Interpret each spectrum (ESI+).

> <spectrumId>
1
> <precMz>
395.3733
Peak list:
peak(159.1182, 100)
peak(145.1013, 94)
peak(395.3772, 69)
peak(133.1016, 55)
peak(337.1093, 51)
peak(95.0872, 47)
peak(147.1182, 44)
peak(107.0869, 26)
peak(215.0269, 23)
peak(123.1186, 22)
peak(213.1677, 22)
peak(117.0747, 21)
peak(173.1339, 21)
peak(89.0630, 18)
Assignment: Fragments with one fitting formula: 145.1013 C11H13+, 107.0869 C8H11+. Tentative formulas, best first: C23H47N4O+, score 0.10. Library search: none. Elutes at 7.8 min.

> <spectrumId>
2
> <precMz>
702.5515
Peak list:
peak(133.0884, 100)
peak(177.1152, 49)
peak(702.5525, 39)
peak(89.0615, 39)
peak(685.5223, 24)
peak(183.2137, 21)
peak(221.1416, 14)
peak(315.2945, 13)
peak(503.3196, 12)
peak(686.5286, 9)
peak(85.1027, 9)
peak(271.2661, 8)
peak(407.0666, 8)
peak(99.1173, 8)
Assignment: Mass differences fit NH3 to 685.5223. Fragments with one fitting formula: 99.1173 C7H15+, 85.1027 C6H13+. Formula: undetermined. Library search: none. Elutes at 7.5 min.

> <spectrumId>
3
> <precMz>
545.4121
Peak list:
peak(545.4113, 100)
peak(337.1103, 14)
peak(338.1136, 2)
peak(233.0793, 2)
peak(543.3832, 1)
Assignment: Tentative composition C32H58NaO5+. This ion alone may not settle the call. Elutes at 7.8 min.

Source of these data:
Organism or sample type: Homo sapiens
Mass spectrometer: maXis
Preparation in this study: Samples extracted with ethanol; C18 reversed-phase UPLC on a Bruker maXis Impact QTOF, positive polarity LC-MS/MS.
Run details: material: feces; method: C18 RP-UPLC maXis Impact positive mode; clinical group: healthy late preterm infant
